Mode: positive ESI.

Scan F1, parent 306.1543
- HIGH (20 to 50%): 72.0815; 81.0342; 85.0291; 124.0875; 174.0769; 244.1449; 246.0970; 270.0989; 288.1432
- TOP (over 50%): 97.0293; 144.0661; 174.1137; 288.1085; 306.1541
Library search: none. Formula: undetermined. Losses from the precursor: C5H8O4 to 174.1137. Low-mass fragments fit 174.1137 C8H16NO3+, 174.0769 C7H12NO4+, 144.0661 C6H10NO3+, 124.0875 C6H10N3+, 97.0293 C5H5O2+, 85.0291 C4H5O2+, 81.0342 C5H5O+, 72.0815 C4H10N+. RT = 4.3 min

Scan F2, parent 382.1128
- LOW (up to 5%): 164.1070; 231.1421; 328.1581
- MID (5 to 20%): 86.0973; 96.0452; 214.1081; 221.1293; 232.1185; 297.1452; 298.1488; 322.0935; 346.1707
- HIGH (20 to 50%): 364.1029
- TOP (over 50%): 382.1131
Best ion formula, uncertain: C15H21NNaO9+. Estimated probability 0.66. RT = 4.3 min.
Assigned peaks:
  382.1131 = C15H21NNaO9+ (precursor)
  364.1029 = C15H19NNaO8+
  322.0935 = C15H16NO7+
  232.1185 = C10H18NO5+
  214.1081 = C10H16NO4+
  164.1070 = C10H14NO+
  96.0452 = C5H6NO+
  86.0973 = C5H12N+

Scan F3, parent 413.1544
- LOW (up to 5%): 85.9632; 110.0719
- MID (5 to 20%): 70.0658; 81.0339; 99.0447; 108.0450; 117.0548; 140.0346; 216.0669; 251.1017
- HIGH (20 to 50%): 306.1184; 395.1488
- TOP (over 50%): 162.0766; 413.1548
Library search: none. Formula: undetermined. Low-mass fragments fit 140.0346 C6H6NO3+, 117.0548 C5H9O3+, 110.0719 C5H8N3+, 108.0450 C6H6NO+, 99.0447 C5H7O2+, 81.0339 C5H5O+, 70.0658 C4H8N+. RT = 4.3 min

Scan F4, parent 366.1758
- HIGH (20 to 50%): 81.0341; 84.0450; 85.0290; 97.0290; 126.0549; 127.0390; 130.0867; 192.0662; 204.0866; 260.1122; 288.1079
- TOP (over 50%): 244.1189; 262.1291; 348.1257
Best ion formula, uncertain: C15H28NO9+. Estimated probability 0.82. RT = 4.3 min.
Assigned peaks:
  262.1291 = C11H20NO6+
  244.1189 = C11H18NO5+
  204.0866 = C8H14NO5+
  192.0662 = C10H10NO3+
  130.0867 = C6H12NO2+
  127.0390 = C6H7O3+
  126.0549 = C6H8NO2+
  97.0290 = C5H5O2+
  85.0290 = C4H5O2+
  84.0450 = C4H6NO+
  81.0341 = C5H5O+

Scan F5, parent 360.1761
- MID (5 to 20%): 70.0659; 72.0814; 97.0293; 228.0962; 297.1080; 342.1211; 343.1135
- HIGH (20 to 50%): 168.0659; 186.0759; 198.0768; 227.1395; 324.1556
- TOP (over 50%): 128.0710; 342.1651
Best ion formula, uncertain: C15H26N3O7+. This ion alone may not settle the call. Estimated probability 0.81. RT = 4.3 min.
Assigned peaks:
  227.1395 = C11H19N2O3+
  198.0768 = C9H12NO4+
  186.0759 = C8H12NO4+
  168.0659 = C8H10NO3+
  128.0710 = C6H10NO2+
  97.0293 = C5H5O2+
  72.0814 = C4H10N+
  70.0659 = C4H8N+

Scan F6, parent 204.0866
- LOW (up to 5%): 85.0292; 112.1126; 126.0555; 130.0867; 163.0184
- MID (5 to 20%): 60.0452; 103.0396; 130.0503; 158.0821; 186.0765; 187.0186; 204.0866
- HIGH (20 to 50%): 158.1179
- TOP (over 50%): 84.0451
Likely formula C8H13NO5 ([M+H]+, ion C8H14NO5+). Estimated probability 0.83. RT = 4.3 min.
Assigned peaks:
  204.0866 = C8H14NO5+ (precursor)
  186.0765 = C8H12NO4+
  158.0821 = C7H12NO3+
  130.0867 = C6H12NO2+
  130.0503 = C5H8NO3+
  103.0396 = C4H7O3+
  84.0451 = C4H6NO+
  60.0452 = C2H6NO+

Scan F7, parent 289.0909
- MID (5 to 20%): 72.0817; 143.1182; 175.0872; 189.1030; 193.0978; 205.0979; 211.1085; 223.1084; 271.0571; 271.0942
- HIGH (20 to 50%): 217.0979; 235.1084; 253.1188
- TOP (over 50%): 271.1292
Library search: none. Formula: undetermined. Low-mass fragments fit 72.0817 C4H10N+. RT = 4.3 min

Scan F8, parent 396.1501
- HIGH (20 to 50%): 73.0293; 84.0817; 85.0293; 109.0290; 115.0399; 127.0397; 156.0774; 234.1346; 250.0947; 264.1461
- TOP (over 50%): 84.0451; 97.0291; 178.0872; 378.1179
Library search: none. Formula: undetermined. Losses from the precursor: C6H10O4 to 250.0947. Low-mass fragments fit 156.0774 C6H10N3O2+, 127.0397 C6H7O3+, 115.0399 C5H7O3+, 109.0290 C6H5O2+, 97.0291 C5H5O2+, 85.0293 C4H5O2+, 84.0817 C5H10N+, 84.0451 C4H6NO+, 73.0293 C3H5O2+. RT = 4.3 min

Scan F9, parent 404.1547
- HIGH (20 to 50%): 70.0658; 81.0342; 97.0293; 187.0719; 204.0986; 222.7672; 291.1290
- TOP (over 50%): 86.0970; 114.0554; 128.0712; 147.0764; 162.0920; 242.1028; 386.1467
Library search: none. Formula: undetermined. Losses from the precursor: H2O to 386.1467, C6H10O5 to 242.1028. Low-mass fragments fit 128.0712 C6H10NO2+, 114.0554 C5H8NO2+, 97.0293 C5H5O2+, 86.0970 C5H12N+, 81.0342 C5H5O+, 70.0658 C4H8N+. RT = 4.3 min

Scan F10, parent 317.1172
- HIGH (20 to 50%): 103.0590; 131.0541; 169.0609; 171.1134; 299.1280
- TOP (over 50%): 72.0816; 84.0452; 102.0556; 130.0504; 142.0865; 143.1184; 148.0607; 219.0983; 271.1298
Best ion formula, uncertain: C12H18N3O7+. What was isolated is the M+1 isotope of that ion. Estimated probability 0.73. RT = 4.3 min

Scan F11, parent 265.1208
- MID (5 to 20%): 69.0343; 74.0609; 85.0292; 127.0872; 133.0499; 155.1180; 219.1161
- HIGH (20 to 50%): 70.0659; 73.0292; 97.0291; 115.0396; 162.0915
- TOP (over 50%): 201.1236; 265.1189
Best ion formula, uncertain: C13H17N2O4+. Estimated probability 0.80. RT = 4.3 min.
Assigned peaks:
  265.1189 = C13H17N2O4+ (precursor)
  162.0915 = C10H12NO+
  133.0499 = C5H9O4+
  127.0872 = C6H11N2O+
  115.0396 = C5H7O3+
  97.0291 = C5H5O2+
  85.0292 = C4H5O2+
  74.0609 = C3H8NO+
  73.0292 = C3H5O2+
  70.0659 = C4H8N+
  69.0343 = C4H5O+

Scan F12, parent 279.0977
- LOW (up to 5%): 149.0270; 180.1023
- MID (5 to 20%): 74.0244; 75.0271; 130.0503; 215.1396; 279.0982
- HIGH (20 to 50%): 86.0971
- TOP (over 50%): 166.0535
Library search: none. Formula candidates: C13H15N2O5+ 0.87. The first would be C13H14N2O5 as [M+H]+. If C13H15N2O5+: main product ions: 180.1023 C10H14NO2+, 130.0503 C5H8NO3+, 74.0244 C2H4NO2+. RT = 4.3 min

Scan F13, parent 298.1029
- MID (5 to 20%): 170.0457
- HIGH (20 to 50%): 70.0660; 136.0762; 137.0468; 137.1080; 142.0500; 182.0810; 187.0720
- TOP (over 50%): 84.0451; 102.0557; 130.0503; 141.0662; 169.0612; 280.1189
Likely formula C12H15N3O6 ([M+H]+, ion C12H16N3O6+). Estimated probability 0.82. RT = 4.3 min.
Candidates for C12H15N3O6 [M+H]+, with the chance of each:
  0.05 COc1ccc(NC(=O)CCC(N)C(=O)O)c([N+](=O)[O-])c1 (in silico)
  0.04 COc1ccc([N+](=O)[O-])c(NC(=O)CCC(N)C(=O)O)c1 (in silico)
  0.03 NC(CCC(=O)Nc1cc([N+](=O)[O-])ccc1CO)C(=O)O (in silico)
  0.88 not listed
Assigned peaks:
  187.0720 = C7H11N2O4+
  182.0810 = C9H12NO3+
  170.0457 = C7H8NO4+
  169.0612 = C7H9N2O3+
  142.0500 = C6H8NO3+
  141.0662 = C6H9N2O2+
  137.1080 = C8H13N2+
  137.0468 = C7H7NO2+•
  136.0762 = C8H10NO+
  130.0503 = C5H8NO3+
  102.0557 = C4H8NO2+
  84.0451 = C4H6NO+
  70.0660 = C4H8N+

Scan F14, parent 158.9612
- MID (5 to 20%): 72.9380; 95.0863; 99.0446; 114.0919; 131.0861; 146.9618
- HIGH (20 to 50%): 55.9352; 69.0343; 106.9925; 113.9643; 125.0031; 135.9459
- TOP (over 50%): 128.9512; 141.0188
Likely inorganic or metal-containing ion. This scan alone may not settle the call. Estimated probability 0.78. RT = 4.3 min

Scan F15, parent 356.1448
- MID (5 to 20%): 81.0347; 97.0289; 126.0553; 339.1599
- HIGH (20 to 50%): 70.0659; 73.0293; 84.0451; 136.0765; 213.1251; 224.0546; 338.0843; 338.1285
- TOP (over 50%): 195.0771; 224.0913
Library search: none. Formula: undetermined. Low-mass fragments fit 136.0765 C8H10NO+, 126.0553 C6H8NO2+, 97.0289 C5H5O2+, 84.0451 C4H6NO+, 73.0293 C3H5O2+, 70.0659 C4H8N+. RT = 4.3 min

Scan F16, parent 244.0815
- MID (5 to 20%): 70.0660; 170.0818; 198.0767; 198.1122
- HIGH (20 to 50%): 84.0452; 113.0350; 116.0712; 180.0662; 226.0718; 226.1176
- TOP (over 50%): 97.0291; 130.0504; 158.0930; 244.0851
Likely formula C10H13NO6 ([M+H]+, ion C10H14NO6+). Likely class: Carboxylic acids and derivatives. Estimated probability 0.98. RT = 4.3 min.
Assigned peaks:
  244.0851 = C10H14NO6+ (precursor)
  226.0718 = C10H12NO5+
  198.0767 = C9H12NO4+
  180.0662 = C9H10NO3+
  170.0818 = C8H12NO3+
  130.0504 = C5H8NO3+
  116.0712 = C5H10NO2+
  97.0291 = C5H5O2+
  84.0452 = C4H6NO+
  70.0660 = C4H8N+

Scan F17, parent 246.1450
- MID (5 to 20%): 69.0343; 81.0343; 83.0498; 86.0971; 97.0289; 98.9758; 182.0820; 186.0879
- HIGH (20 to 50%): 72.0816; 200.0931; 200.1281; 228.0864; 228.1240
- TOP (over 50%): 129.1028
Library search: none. Formula: undetermined. Low-mass fragments fit 129.1028 C6H13N2O+, 97.0289 C5H5O2+, 86.0971 C5H12N+, 83.0498 C5H7O+, 81.0343 C5H5O+, 72.0816 C4H10N+, 69.0343 C4H5O+. RT = 4.3 min

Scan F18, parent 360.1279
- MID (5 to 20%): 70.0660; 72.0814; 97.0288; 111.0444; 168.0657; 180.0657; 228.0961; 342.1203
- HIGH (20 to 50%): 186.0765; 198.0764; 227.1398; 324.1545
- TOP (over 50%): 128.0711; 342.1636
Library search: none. Formula: undetermined. Losses from the precursor: C6H10O5 to 198.0764, C6H12O6 to 180.0657. Low-mass fragments fit 128.0711 C6H10NO2+, 111.0444 C6H7O2+, 97.0288 C5H5O2+, 72.0814 C4H10N+, 70.0660 C4H8N+. RT = 4.3 min

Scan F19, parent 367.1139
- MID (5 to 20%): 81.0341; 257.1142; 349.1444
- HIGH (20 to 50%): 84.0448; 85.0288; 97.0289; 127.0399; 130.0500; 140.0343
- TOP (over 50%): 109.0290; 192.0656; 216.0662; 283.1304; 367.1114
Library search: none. Formula: undetermined. Low-mass fragments fit 130.0500 C5H8NO3+, 127.0399 C6H7O3+, 109.0290 C6H5O2+, 97.0289 C5H5O2+, 85.0288 C4H5O2+, 84.0448 C4H6NO+, 81.0341 C5H5O+. RT = 4.3 min

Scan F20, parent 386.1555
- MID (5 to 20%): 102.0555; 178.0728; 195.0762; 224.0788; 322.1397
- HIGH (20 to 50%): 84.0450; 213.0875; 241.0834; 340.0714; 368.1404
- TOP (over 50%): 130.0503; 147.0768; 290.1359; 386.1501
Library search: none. Formula candidates: C16H24N3O8+ 0.20. Low-mass fragments fit 147.0768 C5H11N2O3+, 130.0503 C5H8NO3+, 102.0555 C4H8NO2+, 84.0450 C4H6NO+. RT = 4.4 min

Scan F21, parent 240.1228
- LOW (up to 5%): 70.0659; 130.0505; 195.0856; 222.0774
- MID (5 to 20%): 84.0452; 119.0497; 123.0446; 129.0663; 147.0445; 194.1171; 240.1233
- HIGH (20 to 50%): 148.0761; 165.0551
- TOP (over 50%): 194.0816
Tentatively 3-(4-hydroxyphenyl)-2-(2-hydroxypropylamino)propanoic acid, CC(O)CNC(Cc1ccc(O)cc1)C(=O)O or a related isomer (C12H17NO4, [M+H]+). Estimated probability 0.69. RT = 4.4 min.
Candidates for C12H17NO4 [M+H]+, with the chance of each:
  0.26 3-(4-hydroxyphenyl)-2-(2-hydroxypropylamino)propanoic acid, CC(O)CNC(Cc1ccc(O)cc1)C(=O)O
  0.21 CC(CO)NC(Cc1ccc(O)cc1)C(=O)O
  0.06 3-(4-hydroxyphenyl)-2-(3-hydroxypropylamino)propanoic acid, O=C(O)C(Cc1ccc(O)cc1)NCCCO
  0.47 not listed
Assigned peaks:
  240.1233 = C12H18NO4+ (precursor)
  194.0816 = C10H12NO3+
  165.0551 = C9H9O3+
  148.0761 = C9H10NO+
  147.0445 = C9H7O2+
  123.0446 = C7H7O2+
  119.0497 = C8H7O+
  84.0452 = C4H6NO+

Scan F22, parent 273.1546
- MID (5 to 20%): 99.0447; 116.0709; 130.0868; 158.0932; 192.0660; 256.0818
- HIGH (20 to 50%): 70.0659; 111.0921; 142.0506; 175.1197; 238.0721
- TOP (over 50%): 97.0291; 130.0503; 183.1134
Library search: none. Formula: undetermined. Low-mass fragments fit 158.0932 C6H12N3O2+, 142.0506 C6H8NO3+, 130.0868 C6H12NO2+, 130.0503 C5H8NO3+, 116.0709 C5H10NO2+, 111.0921 C6H11N2+, 70.0659 C4H8N+. RT = 4.4 min

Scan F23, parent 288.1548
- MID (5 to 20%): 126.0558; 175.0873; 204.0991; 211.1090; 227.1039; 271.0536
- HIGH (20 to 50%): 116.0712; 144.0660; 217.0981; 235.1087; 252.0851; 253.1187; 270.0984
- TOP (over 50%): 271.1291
Best ion formula, uncertain: C12H22N3O5+. Estimated probability 0.56. RT = 4.4 min.
Assigned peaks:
  271.1291 = C12H19N2O5+
  253.1187 = C12H17N2O4+
  235.1087 = C12H15N2O3+
  227.1039 = C10H15N2O4+
  217.0981 = C12H13N2O2+
  211.1090 = C10H15N2O3+
  204.0991 = C7H14N3O4+
  175.0873 = C10H11N2O+
  144.0660 = C6H10NO3+
  126.0558 = C6H8NO2+
  116.0712 = C5H10NO2+

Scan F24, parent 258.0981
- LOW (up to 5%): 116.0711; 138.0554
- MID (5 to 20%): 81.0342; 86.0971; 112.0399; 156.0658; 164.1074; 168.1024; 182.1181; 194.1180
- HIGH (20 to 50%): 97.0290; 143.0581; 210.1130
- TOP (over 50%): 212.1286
Best ion formula, uncertain: C11H16NO6+. This ion alone may not settle the call. Estimated probability 0.53. RT = 4.4 min.
Assigned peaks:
  168.1024 = C9H14NO2+
  156.0658 = C7H10NO3+
  138.0554 = C7H8NO2+
  116.0711 = C5H10NO2+
  112.0399 = C5H6NO2+
  97.0290 = C5H5O2+
  86.0971 = C5H12N+
  81.0342 = C5H5O+

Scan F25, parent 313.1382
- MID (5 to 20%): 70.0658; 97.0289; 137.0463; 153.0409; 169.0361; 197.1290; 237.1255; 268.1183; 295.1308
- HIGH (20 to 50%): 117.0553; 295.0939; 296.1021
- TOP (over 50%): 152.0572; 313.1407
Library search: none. Formula: undetermined. Losses from the precursor: CH3NO to 268.1183. Low-mass fragments fit 137.0463 C5H5N4O+, 117.0553 C5H9O3+, 97.0289 C5H5O2+, 70.0658 C4H8N+. RT = 4.4 min

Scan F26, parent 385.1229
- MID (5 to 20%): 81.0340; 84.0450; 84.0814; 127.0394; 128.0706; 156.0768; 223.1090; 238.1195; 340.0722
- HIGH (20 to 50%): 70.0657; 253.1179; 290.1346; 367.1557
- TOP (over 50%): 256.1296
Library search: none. Formula: undetermined. Low-mass fragments fit 127.0394 C6H7O3+, 84.0814 C5H10N+, 84.0450 C4H6NO+, 81.0340 C5H5O+, 70.0657 C4H8N+. RT = 4.4 min

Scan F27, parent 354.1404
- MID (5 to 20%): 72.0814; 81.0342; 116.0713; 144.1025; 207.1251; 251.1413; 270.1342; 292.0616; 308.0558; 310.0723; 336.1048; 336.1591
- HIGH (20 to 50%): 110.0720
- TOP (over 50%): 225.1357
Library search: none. Formula candidates: C14H20N5O6+ 0.31. Low-mass fragments fit 144.1025 C7H14NO2+, 116.0713 C5H10NO2+, 110.0720 C5H8N3+, 81.0342 C5H5O+, 72.0814 C4H10N+. RT = 4.4 min

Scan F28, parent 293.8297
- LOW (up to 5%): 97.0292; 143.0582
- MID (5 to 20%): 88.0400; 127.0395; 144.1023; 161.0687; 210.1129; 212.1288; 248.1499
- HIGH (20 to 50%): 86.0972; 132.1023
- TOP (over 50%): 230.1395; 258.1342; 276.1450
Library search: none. Formula: undetermined. Low-mass fragments fit 88.0400 C3H6NO2+, 86.0972 C5H12N+. RT = 4.4 min

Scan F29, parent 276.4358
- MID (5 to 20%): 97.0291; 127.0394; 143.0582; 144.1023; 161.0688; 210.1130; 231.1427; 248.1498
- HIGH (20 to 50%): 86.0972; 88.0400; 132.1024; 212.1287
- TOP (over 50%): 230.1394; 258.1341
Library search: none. Formula: undetermined. RT = 4.4 min

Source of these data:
Source given for the study: cereal vinegar sediment (food)
Acquired on: Q Exactive HF-X
Preparation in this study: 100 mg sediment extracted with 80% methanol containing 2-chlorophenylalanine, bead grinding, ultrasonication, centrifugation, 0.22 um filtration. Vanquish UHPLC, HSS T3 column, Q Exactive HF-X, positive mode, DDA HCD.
Material: cereal vinegar sediment
Method: positive mode, HSS T3, Q Exactive HF-X
Extract: 80% methanol
Title: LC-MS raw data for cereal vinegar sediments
Tags: cereal vinegar sediment, LC-MS
